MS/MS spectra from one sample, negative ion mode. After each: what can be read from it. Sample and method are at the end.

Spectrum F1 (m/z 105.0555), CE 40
strong (>30%): 59.014 [C2H3O2- loss of C2H6O] 61.029 [C2H5O2- loss of C2H4O]
medium (5-30%): 59.996
weak (<5%): 61.010
[M-H]- of C4H10O3; a weak lead is Diethylene glycol, OCCOCCO or something close to it. Likely class: Organooxygen compounds. Estimated probability 0.51. RT 15.3 min.
Candidates for C4H10O3 [M-H]-, with the chance of each: Diethylene glycol, OCCOCCO: 0.49; something else: 0.51

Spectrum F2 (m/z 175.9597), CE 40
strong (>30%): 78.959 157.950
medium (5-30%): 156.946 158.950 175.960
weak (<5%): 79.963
Reads as inorganic or metal-containing ion. Estimated probability 0.80. RT 15.3 min.

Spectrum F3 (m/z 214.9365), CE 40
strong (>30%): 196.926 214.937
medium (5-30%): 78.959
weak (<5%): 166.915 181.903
Reads as inorganic or metal-containing ion. Estimated probability 0.80. RT 15.3 min.

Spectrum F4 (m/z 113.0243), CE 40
strong (>30%): 68.996 85.029 [C4H5O2- loss of CO] 113.025 [precursor]
medium (5-30%): 55.019 [C3H3O- loss of C2H2O2] 57.034 [C3H5O- loss of C2O2] 69.034 [C4H5O- loss of CO2] 83.014 [C4H3O2- loss of CH2O] 83.025 84.022
weak (<5%): 55.988 63.032 88.091
Likely formula C5H6O3 ([M-H]-, ion C5H5O3-). Estimated probability 0.85. The spectrum may be mixed. RT 15.3 min.
Candidates for C5H6O3 [M-H]-, with the chance of each: CC1=C(O)C(=O)CO1: 0.17; 2-oxopent-4-enoate, C=CCC(=O)C(=O)O: 0.05; 3-hydroxy-4-methyl-2H-furan-5-one, CC1=C(O)COC1=O: 0.04; 5-hydroxy-2-oxopent-3-enal, O=CC(=O)C=CCO: 0.04; 1,5-dihydroxypenta-1,4-dien-3-one, O=C(C=CO)C=CO: 0.04; something else: 0.66

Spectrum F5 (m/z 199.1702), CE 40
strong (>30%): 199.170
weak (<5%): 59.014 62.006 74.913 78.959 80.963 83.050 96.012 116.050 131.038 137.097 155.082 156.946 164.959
Composition C12H23O2-; not identified further. RT 15.3 min.

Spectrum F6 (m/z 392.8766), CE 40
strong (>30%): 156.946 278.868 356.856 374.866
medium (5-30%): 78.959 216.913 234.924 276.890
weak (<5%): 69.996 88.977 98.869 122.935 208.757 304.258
Reads as inorganic or metal-containing ion. Estimated probability 0.80. RT 15.3 min.

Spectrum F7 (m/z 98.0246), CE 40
strong (>30%): 98.025 [precursor]
medium (5-30%): 70.030 [C3H4NO- loss of CO]
weak (<5%): 80.025
Composition C4H4NO2-; not identified further. Estimated probability 1.00. RT 15.3 min.

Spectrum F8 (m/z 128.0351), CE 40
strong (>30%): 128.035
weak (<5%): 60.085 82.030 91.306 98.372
Composition C5H6NO3-; not identified further. This scan alone may not settle the call. RT 15.3 min.

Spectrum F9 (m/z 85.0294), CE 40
strong (>30%): 85.029 [precursor]
medium (5-30%): 55.019 [C3H3O- loss of CH2O] 57.034 [C3H5O- loss of CO]
weak (<5%): 75.716
Tentatively Methacrylic acid, C=C(C)C(=O)O (C4H6O2, [M-H]-). Estimated probability 0.53. RT 15.3 min.
Candidates for C4H6O2 [M-H]-, with the chance of each: Methacrylic acid, C=C(C)C(=O)O: 0.53; Crotonic acid, CC=CC(=O)O: 0.14; something else: 0.33

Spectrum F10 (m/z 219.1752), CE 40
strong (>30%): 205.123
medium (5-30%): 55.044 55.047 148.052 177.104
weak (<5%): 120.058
Tentative composition C15H23O-. Much of the strong signal is not assigned to this ion. RT 15.3 min.

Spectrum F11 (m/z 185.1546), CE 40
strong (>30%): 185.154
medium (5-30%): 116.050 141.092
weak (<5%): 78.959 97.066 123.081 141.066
Composition C11H21O2-; not identified further. The spectrum may be mixed. RT 15.3 min.

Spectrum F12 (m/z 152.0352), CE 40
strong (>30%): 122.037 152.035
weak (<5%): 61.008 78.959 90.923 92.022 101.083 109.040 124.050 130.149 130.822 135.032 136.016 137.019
Composition C7H6NO3-; not identified further. This scan alone may not settle the call. RT 15.3 min.

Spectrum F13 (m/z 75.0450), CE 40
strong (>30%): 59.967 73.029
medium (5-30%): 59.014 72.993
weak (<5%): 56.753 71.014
Likely formula C3H8O2 ([M-H]-, ion C3H7O2-). The spectrum may be mixed. RT 15.3 min.

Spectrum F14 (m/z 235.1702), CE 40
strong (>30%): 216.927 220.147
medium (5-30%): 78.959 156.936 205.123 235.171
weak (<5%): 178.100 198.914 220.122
Likely formula C15H24O2 ([M-H]-, ion C15H23O2-). The spectrum may be mixed. RT 15.3 min.

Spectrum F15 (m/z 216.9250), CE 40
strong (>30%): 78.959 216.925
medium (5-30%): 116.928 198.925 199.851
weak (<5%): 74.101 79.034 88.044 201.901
Reads as inorganic or metal-containing ion. Estimated probability 0.80. RT 15.3 min.

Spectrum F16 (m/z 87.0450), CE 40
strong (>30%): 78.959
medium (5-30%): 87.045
Tentative composition C4H7O2-. Much of the strong signal is not assigned to this ion. The spectrum may be mixed. RT 15.3 min.

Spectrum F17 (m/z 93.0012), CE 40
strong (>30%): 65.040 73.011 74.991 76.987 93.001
Tentative composition C2H5O2S-. This ion alone may not settle the call. The spectrum may be mixed. RT 15.3 min.

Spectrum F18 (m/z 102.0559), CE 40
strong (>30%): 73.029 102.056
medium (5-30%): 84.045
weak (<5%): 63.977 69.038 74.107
Neutral losses: H2O to 84.045. Ranked ion formulas (unconfirmed): C4H8NO2-, score 0.87. Top candidate: [M-H]- of C4H9NO2. If C4H8NO2-: peaks explained: 84.045 C4H6NO-, 73.029 C3H5O2-. RT 15.3 min.

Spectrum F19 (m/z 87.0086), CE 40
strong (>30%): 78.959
Tentative composition C3H3O3-. Much of the strong signal is not assigned to this ion. The spectrum may be mixed. RT 15.4 min.

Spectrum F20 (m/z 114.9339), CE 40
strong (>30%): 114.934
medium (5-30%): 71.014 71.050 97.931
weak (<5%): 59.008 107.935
Not annotated. The spectrum may be mixed. RT 15.4 min.

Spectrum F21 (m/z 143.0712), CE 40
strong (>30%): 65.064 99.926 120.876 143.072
Composition C7H11O3-; not identified further. The spectrum may be mixed. RT 15.4 min.

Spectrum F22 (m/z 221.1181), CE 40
strong (>30%): 93.034 [C6H5O- loss of C7H12O2] 137.024 [C7H5O3- loss of C6H12] 221.118 [precursor]
medium (5-30%): 99.081 [C6H11O- loss of C7H6O2] 206.126
weak (<5%): 71.050 [C4H7O- loss of C9H10O2] 91.019 192.879
[M-H]- of C13H18O3; a weak lead is Hexyl salicylate, CCCCCCOC(=O)c1ccccc1O or something close to it. Likely class: Benzene and substituted derivatives. Estimated probability 0.51. RT 15.4 min.
Candidates for C13H18O3 [M-H]-, with the chance of each: Hexyl salicylate, CCCCCCOC(=O)c1ccccc1O: 0.39; something else: 0.61

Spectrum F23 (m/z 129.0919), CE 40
strong (>30%): 129.092 [precursor]
weak (<5%): 59.013 [C2H3O2- loss of C5H10] 83.050 [C5H7O- loss of C2H6O] 85.029 [C4H5O2- loss of C3H8] 85.065 [C5H9O- loss of C2H4O] 111.106
Likely formula C7H14O2 ([M-H]-, ion C7H13O2-). Estimated probability 0.84. RT 15.4 min.
Candidates for C7H14O2 [M-H]-, with the chance of each: pentyl acetate, CCCCCOC(C)=O: 0.38; Isoamyl acetate, CC(=O)OCCC(C)C: 0.20; 1-pentoxyethenol, C=C(O)OCCCCC: 0.07; something else: 0.35

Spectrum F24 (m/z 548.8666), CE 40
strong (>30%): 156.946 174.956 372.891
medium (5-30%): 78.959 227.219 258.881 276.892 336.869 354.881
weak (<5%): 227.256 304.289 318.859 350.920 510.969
Reads as inorganic or metal-containing ion. Estimated probability 0.80. RT 15.4 min.

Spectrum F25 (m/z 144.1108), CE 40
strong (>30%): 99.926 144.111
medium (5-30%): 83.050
Tentative composition C8H15O2-. What was isolated is the M+1 isotope of that ion. RT 15.4 min.

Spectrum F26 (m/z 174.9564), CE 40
strong (>30%): 78.959 [O3P- metaphosphate] 156.946 [CH3O5P2- loss of H2O]
medium (5-30%): 174.957 [precursor]
[M-H]- of CH6O6P2, probably Medronic acid, O=P(O)(O)CP(=O)(O)O. Estimated probability 0.81. RT 15.4 min.
Candidates for CH6O6P2 [M-H]-, with the chance of each: Medronic acid, O=P(O)(O)CP(=O)(O)O: 0.81; something else: 0.19

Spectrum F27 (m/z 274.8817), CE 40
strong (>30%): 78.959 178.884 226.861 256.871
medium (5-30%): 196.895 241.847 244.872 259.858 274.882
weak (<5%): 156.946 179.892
Reads as inorganic or metal-containing ion. Estimated probability 0.80. RT 15.4 min.

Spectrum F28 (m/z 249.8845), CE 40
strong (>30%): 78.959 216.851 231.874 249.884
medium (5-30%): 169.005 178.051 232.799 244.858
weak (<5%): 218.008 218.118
Reads as inorganic or metal-containing ion. Estimated probability 0.80. RT 15.4 min.

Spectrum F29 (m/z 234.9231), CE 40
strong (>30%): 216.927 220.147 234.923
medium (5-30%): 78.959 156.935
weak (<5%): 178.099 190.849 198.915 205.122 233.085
Reads as inorganic or metal-containing ion. Estimated probability 0.80. The spectrum may be mixed. RT 15.4 min.

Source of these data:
Instrument: Thermo Q Exactive HF-X Orbitrap
Study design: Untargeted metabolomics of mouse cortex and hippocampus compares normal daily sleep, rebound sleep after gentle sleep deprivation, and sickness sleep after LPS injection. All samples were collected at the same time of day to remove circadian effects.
Method: data-dependent MS/MS, negative mode
Run type: pooled QC
Sample: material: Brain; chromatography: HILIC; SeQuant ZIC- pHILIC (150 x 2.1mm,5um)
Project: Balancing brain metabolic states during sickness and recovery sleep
